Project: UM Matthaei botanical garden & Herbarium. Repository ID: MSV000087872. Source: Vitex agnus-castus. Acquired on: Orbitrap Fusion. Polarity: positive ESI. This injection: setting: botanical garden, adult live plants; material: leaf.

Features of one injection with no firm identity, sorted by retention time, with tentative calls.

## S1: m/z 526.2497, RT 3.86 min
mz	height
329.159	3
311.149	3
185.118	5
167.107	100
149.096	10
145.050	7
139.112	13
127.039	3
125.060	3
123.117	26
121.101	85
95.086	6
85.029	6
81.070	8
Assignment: Tentatively CC(=CCOC1OC(CO)C(O)C(O)C1O)CCC=C(C)C(=O)OC1OC(CO)C(O)C(O)C1O or a related isomer (C22H36O13, [M+NH4]+). (p = 0.51).
Ranked candidates for C22H36O13 [M+NH4]+: CC(=CCOC1OC(CO)C(O)C(O)C1O)CCC=C(C)C(=O)OC1OC(CO)C(O)C(O)C1O (0.20); 6-O-Oleuropeoylsucrose, CC(C)(O)C1CC=C(C(=O)OCC2OC(OC3(CO)OC(CO)C(O)C3O)C(O)C(O)C2O)CC1 (0.03); something else (0.77)
Peaks: m/z 81.070 C6H9+; m/z 85.029 C4H5O2+; m/z 95.086 C7H11+; m/z 121.101 C9H13+; m/z 123.117 C9H15+; m/z 139.112 C9H15O+; m/z 145.050 C6H9O4+; m/z 149.096 C10H13O+; m/z 167.107 C10H15O2+; m/z 185.118 C10H17O3+

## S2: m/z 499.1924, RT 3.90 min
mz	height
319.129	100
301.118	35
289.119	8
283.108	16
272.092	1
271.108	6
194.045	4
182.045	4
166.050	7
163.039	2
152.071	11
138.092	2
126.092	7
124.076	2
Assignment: Ion C22H31N2O11+, likely [M+H]+ of C22H30N2O11; structure open. (p = 0.86).
Peaks: m/z 126.092 C7H12NO+; m/z 152.071 C8H10NO2+; m/z 166.050 C8H8NO3+; m/z 182.045 C8H8NO4+; m/z 194.045 C9H8NO4+; m/z 271.108 C15H15N2O3+; m/z 289.119 C15H17N2O4+; m/z 301.118 C16H17N2O4+; m/z 319.129 C16H19N2O5+

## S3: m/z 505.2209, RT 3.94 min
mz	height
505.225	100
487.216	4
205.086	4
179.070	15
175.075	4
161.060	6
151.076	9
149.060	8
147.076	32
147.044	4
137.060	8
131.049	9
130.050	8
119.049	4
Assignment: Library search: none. Tentative formulas, best first: C22H37N2O9S+, score 0.20. Fragments with one fitting formula: 147.076 C5H11N2O3+, 130.050 C5H8NO3+.

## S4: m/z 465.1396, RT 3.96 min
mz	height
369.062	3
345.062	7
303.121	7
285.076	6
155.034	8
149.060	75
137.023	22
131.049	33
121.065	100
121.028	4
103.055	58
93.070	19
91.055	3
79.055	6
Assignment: Tentatively O=C(OCC1=CC(O)C2C=COC(OC3OC(CO)C(O)C(O)C3O)C12)c1ccc(O)c(O)c1 or a related isomer (C22H26O12, [M+H-H2O]+). (p = 0.51).
Ranked candidates for C22H26O12 [M+H-H2O]+: O=C(OCC1=CC(O)C2C=COC(OC3OC(CO)C(O)C(O)C3O)C12)c1ccc(O)c(O)c1 (0.19); O=C(OCC1=CC2C(OC3OC(CO)C(O)C(O)C3O)OC=CC2C1O)c1ccc(O)c(O)c1 (in silico) (0.04); something else (0.77)
Peaks: m/z 79.055 C6H7+; m/z 93.070 C7H9+; m/z 103.055 C8H7+; m/z 121.065 C8H9O+; m/z 131.049 C9H7O+; m/z 137.023 C7H5O3+; m/z 149.060 C9H9O2+; m/z 155.034 C7H7O4+; m/z 285.076 C16H13O5+; m/z 345.062 C17H13O8+

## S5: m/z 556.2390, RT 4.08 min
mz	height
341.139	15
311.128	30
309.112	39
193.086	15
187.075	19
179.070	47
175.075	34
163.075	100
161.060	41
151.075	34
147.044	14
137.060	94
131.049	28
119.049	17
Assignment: Tentatively COc1cc(C(OC2OC(CO)C(O)C(O)C2O)C(CO)Oc2ccc(C=CCO)cc2OC)ccc1O or a related isomer (C26H34O12, [M+NH4]+). (p = 0.53).
Ranked candidates for C26H34O12 [M+NH4]+: Citrusin A, COc1cc(C=CCO)ccc1OC(CO)C(O)c1ccc(OC2OC(CO)C(O)C(O)C2O)c(OC)c1 (0.30); COc1ccc(C(OC2OC(CO)C(O)C(O)C2O)C(CO)Oc2ccc(C=CCO)cc2OC)cc1O (0.13); COc1cc(C(OC2OC(CO)C(O)C(O)C2O)C(CO)Oc2ccc(C=CCO)cc2OC)ccc1O (0.11); COc1cc(C(O)C(CO)Oc2ccc(C=CCOC3OC(CO)C(O)C(O)C3O)cc2OC)ccc1O (0.07); COc1cc(C(O)C(COC2OC(CO)C(O)C(O)C2O)Oc2ccc(C=CCO)cc2OC)ccc1O (0.07); something else (0.32)
Peaks: m/z 119.049 C8H7O+; m/z 131.049 C9H7O+; m/z 137.060 C8H9O2+; m/z 147.044 C9H7O2+; m/z 151.075 C9H11O2+; m/z 161.060 C10H9O2+; m/z 163.075 C10H11O2+; m/z 175.075 C11H11O2+; m/z 179.070 C10H11O3+; m/z 187.075 C12H11O2+; m/z 193.086 C11H13O3+

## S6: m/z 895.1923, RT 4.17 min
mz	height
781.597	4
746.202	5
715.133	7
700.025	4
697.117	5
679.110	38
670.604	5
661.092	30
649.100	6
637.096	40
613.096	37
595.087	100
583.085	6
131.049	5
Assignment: Ion C42H39O22+, likely [M+H]+ of C42H38O22; structure open. Class: Flavonoids. This scan alone may not settle the call. (p = 0.85).
Ranked candidates for C42H38O22 [M+H]+: CC1OC(Oc2c(-c3ccc(O)c(O)c3-c3c(O)cc(O)c4c(=O)c(OC5OC(C)C(O)C(O)C5O)c(-c5ccc(O)c(O)c5)oc34)oc3cc(O)cc(O)c3c2=O)C(O)C(O)C1O (in silico) (0.08); CC1OC(OC2C(Oc3c(-c4ccc(O)c(O)c4)oc4c(C56OC5(c5ccc(O)c(O)c5)Oc5cc(O)cc(O)c5C6=O)c(O)cc(O)c4c3=O)OC(C)C(O)C2O)C(O)C(O)C1O (in silico) (0.05); something else (0.87)
Peaks: m/z 131.049 C9H7O+; m/z 583.085 C31H19O12+; m/z 595.087 C32H19O12+; m/z 613.096 C32H21O13+; m/z 637.096 C34H21O13+; m/z 661.092 C25H25O21+; m/z 697.117 C36H25O15+; m/z 715.133 C36H27O16+

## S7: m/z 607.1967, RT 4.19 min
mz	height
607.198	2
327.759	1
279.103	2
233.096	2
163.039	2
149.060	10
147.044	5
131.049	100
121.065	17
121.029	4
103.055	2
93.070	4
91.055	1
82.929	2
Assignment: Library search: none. Tentative formulas, best first: C36H31O9+, score 0.51. If right, neutral C36H30O9, [M+H]+. If C36H31O9+: main product ions: 149.060 C9H9O2+, 147.044 C9H7O2+, 131.049 C9H7O+, 121.065 C8H9O+, 93.070 C7H9+.

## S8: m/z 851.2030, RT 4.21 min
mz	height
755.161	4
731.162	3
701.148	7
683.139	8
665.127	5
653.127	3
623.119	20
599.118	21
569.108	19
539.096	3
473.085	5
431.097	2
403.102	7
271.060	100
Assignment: Ion C41H39O20+, likely [M+H]+ of C41H38O20; structure open. (p = 0.75).
Peaks: m/z 271.060 C15H11O5+; m/z 403.102 C20H19O9+; m/z 473.085 C26H17O9+; m/z 569.108 C31H21O11+; m/z 599.118 C32H23O12+; m/z 623.119 C34H23O12+; m/z 683.139 C36H27O14+; m/z 701.148 C36H29O15+; m/z 755.161 C39H31O16+ (loss of C2H8O4)
